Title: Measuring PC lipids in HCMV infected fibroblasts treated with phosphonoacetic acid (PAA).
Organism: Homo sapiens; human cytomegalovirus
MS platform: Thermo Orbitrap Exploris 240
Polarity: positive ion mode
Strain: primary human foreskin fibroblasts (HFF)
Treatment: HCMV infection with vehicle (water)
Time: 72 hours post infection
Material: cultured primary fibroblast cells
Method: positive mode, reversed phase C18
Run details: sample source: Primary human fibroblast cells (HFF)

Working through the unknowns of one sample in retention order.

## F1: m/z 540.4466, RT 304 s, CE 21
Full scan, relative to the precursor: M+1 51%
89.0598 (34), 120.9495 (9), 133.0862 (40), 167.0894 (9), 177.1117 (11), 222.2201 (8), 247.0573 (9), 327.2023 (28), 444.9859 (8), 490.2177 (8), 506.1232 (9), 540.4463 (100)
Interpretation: Tentatively CCCCCCCCCCCCCCOCCOCCOCCOCCOCCOCCOCCO or a related isomer (C28H58O8, [M+NH4]+).

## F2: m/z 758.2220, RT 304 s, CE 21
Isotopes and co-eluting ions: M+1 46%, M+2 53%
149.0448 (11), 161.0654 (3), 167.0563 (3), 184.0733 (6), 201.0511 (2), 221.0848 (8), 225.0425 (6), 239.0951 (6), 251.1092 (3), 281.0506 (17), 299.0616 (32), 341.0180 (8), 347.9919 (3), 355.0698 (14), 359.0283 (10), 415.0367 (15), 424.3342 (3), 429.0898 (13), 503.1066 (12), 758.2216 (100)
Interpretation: Not annotated.

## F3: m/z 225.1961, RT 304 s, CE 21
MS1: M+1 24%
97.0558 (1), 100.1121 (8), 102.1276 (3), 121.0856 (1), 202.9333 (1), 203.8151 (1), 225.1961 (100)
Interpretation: [M+H]+ of C13H24N2O; best candidate, uncertain: Dicyclohexylurea, O=C(NC1CCCCC1)NC1CCCCC1. Confidence 0.52.
Structure candidates for C13H24N2O [M+H]+, most likely first: Dicyclohexylurea, O=C(NC1CCCCC1)NC1CCCCC1, p=52%; not listed, p=48%
Assigned peaks: 100.1121: C6H14N+ (C7H11NO lost); 102.1276: C6H16N+ (C7H9NO lost); 225.1961: C13H25N2O+ precursor

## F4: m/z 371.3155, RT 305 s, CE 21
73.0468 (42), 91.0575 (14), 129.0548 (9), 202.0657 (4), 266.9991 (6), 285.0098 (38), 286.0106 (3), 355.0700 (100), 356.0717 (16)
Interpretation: Reads as siloxane background ion. Confidence 0.95. The spectrum may be mixed.

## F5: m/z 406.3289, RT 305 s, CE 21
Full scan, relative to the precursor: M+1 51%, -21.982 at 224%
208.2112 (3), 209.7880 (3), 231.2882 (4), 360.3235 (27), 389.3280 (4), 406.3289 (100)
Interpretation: Tentative composition C23H45NNaO3+. This scan alone may not settle the call. Confidence 0.70.
Assigned peaks: 360.3235: C22H43NNaO+ (CH2O2 lost); 406.3289: C23H45NNaO3+ precursor

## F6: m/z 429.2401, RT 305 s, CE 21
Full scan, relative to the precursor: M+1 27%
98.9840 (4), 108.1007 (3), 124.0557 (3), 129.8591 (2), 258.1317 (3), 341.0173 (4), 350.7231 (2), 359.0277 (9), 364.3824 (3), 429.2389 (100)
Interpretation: Reads as siloxane background ion. This scan alone may not settle the call. Confidence 0.93.

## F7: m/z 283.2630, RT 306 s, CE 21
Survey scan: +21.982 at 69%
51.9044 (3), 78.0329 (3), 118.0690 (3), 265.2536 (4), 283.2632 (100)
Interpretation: Likely formula C18H34O2 ([M+H]+, ion C18H35O2+).

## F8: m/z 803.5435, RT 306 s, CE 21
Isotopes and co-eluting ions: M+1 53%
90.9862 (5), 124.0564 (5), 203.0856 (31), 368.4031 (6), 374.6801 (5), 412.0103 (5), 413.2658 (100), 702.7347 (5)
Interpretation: Tentative composition C48H76NaO8+. Class: Steroids and steroid derivatives. Confidence 0.74.
Assigned peaks: 203.0856: C16H11+; 413.2658: C24H38NaO4+

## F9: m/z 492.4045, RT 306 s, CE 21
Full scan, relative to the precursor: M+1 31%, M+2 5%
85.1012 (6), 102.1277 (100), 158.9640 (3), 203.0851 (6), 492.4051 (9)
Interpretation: [M+H]+ of C30H53NO4; best candidate, uncertain: CCCCCCNC(=O)CCC(C)C1CCC2C3C(O)CC4CC(O)CCC4(C)C3CC(O)C12C. Confidence 0.51.
Structure candidates for C30H53NO4 [M+H]+, most likely first: CCCCCCNC(=O)CCC(C)C1CCC2C3C(O)CC4CC(O)CCC4(C)C3CC(O)C12C, p=51%; CCCCCCNC(=O)CCC(C)C1CCC2C3C(O)C(O)C4CC(O)CCC4(C)C3CCC12C (in silico), p=4%; not listed, p=45%
Assigned peaks: 85.1012: C6H13+; 102.1277: C6H16N+; 492.4051: C30H54NO4+ precursor

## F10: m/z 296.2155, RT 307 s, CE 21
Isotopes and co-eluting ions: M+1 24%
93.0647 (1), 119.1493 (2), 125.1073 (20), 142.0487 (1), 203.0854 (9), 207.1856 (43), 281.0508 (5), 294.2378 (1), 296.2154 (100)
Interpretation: Tentative formulas, best first: C16H30N3S+ (score 0.54, explains 52%). If C16H30N3S+: fragment formulas: 207.1856 C13H23N2+, 125.1073 C7H13N2+.

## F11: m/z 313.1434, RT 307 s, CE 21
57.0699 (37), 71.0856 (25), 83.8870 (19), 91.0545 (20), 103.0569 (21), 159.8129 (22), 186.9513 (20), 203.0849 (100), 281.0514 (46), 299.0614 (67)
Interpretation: Unassigned. The spectrum may be mixed.

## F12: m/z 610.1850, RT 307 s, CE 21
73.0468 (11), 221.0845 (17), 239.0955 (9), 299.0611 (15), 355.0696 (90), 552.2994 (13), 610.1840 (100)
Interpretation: Reads as siloxane background ion. Confidence 0.95.

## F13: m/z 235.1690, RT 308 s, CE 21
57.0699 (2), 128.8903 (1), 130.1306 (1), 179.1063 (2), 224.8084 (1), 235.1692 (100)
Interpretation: Tentatively 3,5-Ditert-butyl-4-hydroxybenzaldehyde, CC(C)(C)c1cc(C=O)cc(C(C)(C)C)c1O or a related isomer (C15H22O2, [M+H]+). Confidence 0.52.
Structure candidates for C15H22O2 [M+H]+, most likely first: 3,5-Ditert-butyl-4-hydroxybenzaldehyde, CC(C)(C)c1cc(C=O)cc(C(C)(C)C)c1O, p=18%; 3,5-Di-tert-butylsalicylaldehyde, CC(C)(C)c1cc(C=O)c(O)c(C(C)(C)C)c1, p=12%; not listed, p=70%
Assigned peaks: 57.0699: C4H9+ (C11H14O2 lost); 179.1063: C11H15O2+ (C4H8 lost); 235.1692: C15H23O2+ precursor

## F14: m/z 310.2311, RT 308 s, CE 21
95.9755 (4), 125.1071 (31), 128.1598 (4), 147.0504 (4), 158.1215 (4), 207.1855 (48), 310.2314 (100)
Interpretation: Tentative composition C17H32N3S+. Confidence 0.51. The spectrum may be mixed.
Structure candidates for C17H31N3S [M+H]+, most likely first: N,N'-dicyclohexylthiomorpholine-4-carboximidamide, C1CCC(N=C(NC2CCCCC2)N2CCSCC2)CC1, p=20%; not listed, p=80%
Assigned peaks: 125.1071: C7H13N2+ (C10H19NS lost); 207.1855: C13H23N2+ (C4H9NS lost); 310.2314: C17H32N3S+ precursor

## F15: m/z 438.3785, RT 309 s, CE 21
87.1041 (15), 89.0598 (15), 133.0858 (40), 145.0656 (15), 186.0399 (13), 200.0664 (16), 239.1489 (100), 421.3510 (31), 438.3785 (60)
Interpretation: Likely formula C23H48O6 ([M+NH4]+, ion C23H52NO6+). Confidence 0.84. The spectrum may be mixed.
Structure candidates for C23H48O6 [M+NH4]+, most likely first: 2-[2-[2-[2-(2-tridecoxyethoxy)ethoxy]ethoxy]ethoxy]ethanol, CCCCCCCCCCCCCOCCOCCOCCOCCOCCO, p=25%; not listed, p=75%
Assigned peaks: 239.1489: C10H23O6+ (C13H29N lost); 438.3785: C23H52NO6+ precursor

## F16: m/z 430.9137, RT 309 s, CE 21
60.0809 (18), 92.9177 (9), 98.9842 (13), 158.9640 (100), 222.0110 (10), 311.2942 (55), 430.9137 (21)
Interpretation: Reads as inorganic or metal-containing ion. Confidence 0.80. The spectrum may be mixed.

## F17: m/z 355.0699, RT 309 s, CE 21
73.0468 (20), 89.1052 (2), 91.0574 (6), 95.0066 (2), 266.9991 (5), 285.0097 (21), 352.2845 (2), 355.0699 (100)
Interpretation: Reads as siloxane background ion. Confidence 0.95.

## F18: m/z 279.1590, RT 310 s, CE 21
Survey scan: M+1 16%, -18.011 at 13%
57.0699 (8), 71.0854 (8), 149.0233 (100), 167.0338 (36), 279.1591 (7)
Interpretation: [M+H]+ of C16H22O4; best candidate, uncertain: MEHP, CCCCC(CC)COC(=O)c1ccccc1C(=O)O. Class: Benzene and substituted derivatives. Confidence 0.67.
Structure candidates for C16H22O4 [M+H]+, most likely first: MEHP, CCCCC(CC)COC(=O)c1ccccc1C(=O)O, p=67%; Octyl hydrogen phthalate, CCCCCCCCOC(=O)c1ccccc1C(=O)O, p=4%; not listed, p=29%
Assigned peaks: 57.0699: C4H9+; 71.0854: C5H11+; 149.0233: C8H5O3+ (C8H18O lost); 167.0338: C8H7O4+ (C8H16 lost); 279.1591: C16H23O4+ precursor

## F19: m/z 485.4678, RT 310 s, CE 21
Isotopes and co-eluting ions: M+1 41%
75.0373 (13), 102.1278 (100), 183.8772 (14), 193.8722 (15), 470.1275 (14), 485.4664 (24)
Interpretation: Tentative composition C29H61N2O3+. This scan alone may not settle the call. Confidence 0.70.
Assigned peaks: 102.1278: C6H16N+; 485.4664: C29H61N2O3+ precursor

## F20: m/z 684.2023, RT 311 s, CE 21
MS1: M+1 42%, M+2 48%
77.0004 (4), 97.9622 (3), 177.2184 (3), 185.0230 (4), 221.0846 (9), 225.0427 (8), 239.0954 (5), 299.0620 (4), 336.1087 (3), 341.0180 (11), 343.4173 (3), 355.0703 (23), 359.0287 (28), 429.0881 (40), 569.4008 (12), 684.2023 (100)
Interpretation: Reads as siloxane background ion. Confidence 0.95.

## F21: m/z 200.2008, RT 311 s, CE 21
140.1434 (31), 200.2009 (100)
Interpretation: Likely formula C12H25NO ([M+H]+, ion C12H26NO+). Confidence 0.74.
Assigned peaks: 140.1434: C9H18N+ (C3H8O lost); 200.2009: C12H26NO+ precursor

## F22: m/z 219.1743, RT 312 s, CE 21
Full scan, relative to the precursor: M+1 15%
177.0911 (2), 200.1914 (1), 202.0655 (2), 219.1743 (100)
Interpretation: Tentative composition C15H23O+. This scan alone may not settle the call.
